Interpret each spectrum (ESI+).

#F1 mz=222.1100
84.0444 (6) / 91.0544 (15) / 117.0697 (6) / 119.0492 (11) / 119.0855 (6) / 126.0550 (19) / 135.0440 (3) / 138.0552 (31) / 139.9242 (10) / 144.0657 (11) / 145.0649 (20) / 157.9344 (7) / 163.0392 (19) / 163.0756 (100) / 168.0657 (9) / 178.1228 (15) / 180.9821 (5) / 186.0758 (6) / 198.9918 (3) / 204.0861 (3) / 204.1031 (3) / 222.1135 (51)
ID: Fragments with one fitting formula: 144.0657 C6H10NO3+, 126.0550 C6H8NO2+, 84.0444 C4H6NO+. No confident formula. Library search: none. Retention 0.7 min.

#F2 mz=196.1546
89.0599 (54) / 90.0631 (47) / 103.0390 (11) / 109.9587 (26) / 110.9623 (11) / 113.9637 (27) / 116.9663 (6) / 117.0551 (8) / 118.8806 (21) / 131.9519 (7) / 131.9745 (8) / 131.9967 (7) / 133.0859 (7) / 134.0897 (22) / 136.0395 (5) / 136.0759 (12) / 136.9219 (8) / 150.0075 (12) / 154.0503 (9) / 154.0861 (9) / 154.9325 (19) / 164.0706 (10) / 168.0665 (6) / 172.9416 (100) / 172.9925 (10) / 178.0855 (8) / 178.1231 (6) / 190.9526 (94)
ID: Ion formula probably C8H22NO4+. This spectrum alone may not be enough to confirm it. Some main peaks are unassigned, so the spectrum may be mixed. Retention 0.7 min.

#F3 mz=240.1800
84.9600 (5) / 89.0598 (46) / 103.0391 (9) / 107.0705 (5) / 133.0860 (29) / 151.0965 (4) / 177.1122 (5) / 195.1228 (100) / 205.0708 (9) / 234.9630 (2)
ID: [M+NH4]+ of C10H22O5, probably 3,6,9,12-Tetraoxatetradecan-1-ol, CCOCCOCCOCCOCCO. Likely class: Organooxygen compounds. Retention 0.7 min.
Annotated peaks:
  89.0598 C4H9O2+
  103.0391 C4H7O3+
  107.0705 C4H11O3+ (piece *OCCOCCO)
  151.0965 C6H15O4+ (piece *OCCOCCOCCO)
  195.1228 C8H19O5+ (loss of C2H7N)
Chance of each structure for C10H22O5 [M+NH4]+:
  3,6,9,12-Tetraoxatetradecan-1-ol, CCOCCOCCOCCOCCO (0.72)
  none of these (0.28)

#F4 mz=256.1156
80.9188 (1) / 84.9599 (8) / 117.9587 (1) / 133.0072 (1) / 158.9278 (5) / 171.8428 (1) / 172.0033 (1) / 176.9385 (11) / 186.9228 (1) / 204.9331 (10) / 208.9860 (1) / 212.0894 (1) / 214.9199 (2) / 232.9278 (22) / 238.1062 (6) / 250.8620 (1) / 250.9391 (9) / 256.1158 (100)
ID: Ion formula probably C10H19NNaO5+. This ion alone may not settle the call. Retention 0.9 min.

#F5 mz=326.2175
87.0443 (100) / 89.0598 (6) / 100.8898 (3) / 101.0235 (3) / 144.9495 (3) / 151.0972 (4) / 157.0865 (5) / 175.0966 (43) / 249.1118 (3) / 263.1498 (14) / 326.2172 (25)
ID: Likely formula C14H28O7 ([M+NH4]+, ion C14H32NO7+). Retention 2.6 min.
Annotated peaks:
  87.0443 C4H7O2+
  89.0598 C4H9O2+
  157.0865 C8H13O3+
  175.0966 C8H15O4+
  263.1498 C12H23O6+ (loss of C2H9NO)
  326.2172 C14H32NO7+ precursor
Chance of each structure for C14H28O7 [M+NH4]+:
  CCOCCOCCOCCOCCOCCOC(C)=O (0.13)
  CCOC(COCCOCCOCCOC(C)=O)OCC (in silico) (0.04)
  21-Crown-7, C1COCCOCCOCCOCCOCCOCCO1 (0.03)
  none of these (0.80)

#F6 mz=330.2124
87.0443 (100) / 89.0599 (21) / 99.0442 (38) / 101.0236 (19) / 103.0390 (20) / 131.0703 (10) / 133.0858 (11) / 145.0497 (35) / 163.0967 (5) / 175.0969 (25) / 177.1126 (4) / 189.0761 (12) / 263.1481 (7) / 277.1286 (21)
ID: Likely formula C13H28O8 ([M+NH4]+, ion C13H32NO8+). Likely class: Organooxygen compounds. Retention 2.6 min.
Annotated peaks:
  87.0443 C4H7O2+
  89.0599 C4H9O2+
  99.0442 C5H7O2+
  101.0236 C4H5O3+
  103.0390 C4H7O3+
  131.0703 C6H11O3+
  145.0497 C6H9O4+
  163.0967 C7H15O4+
  175.0969 C8H15O4+
Chance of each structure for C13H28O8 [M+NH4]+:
  COC(O)COCCOCCOCCOCCOCCO (0.34)
  none of these (0.66)

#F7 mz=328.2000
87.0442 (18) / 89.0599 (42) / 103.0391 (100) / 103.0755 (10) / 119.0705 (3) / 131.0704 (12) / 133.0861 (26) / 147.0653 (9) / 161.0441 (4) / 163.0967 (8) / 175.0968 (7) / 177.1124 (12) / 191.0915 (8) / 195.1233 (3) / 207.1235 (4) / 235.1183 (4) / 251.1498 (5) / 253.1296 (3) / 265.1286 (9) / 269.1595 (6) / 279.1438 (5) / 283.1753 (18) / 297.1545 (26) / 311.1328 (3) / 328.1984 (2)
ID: Fragments with one fitting formula: 163.0967 C7H15O4+, 103.0755 C5H11O2+, 103.0391 C4H7O3+, 89.0599 C4H9O2+, 87.0442 C4H7O2+. Possible markers: 89.0599 (polyethylene glycol unit). No confident formula. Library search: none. Retention 3.0 min.

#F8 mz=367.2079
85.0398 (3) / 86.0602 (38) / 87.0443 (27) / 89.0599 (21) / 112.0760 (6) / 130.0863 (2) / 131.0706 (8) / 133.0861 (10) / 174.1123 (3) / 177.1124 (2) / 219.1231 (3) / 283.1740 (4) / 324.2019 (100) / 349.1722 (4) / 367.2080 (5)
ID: Neutral losses: HNCO to 324.2019. Candidate ion formulas, none certain: C15H31N2O8+, score 0.62. If C15H31N2O8+: main product ions: 324.2019 C14H30NO7+, 131.0706 C6H11O3+, 112.0760 C6H10NO+, 89.0599 C4H9O2+, 87.0443 C4H7O2+, 86.0602 C4H8NO+. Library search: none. Retention 3.0 min.

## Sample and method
Source given for the study: environmental samples
Instrument: Q Exactive
Setting: coral reef, Moorea
Extract: solid-phase extraction (PPL)
Material: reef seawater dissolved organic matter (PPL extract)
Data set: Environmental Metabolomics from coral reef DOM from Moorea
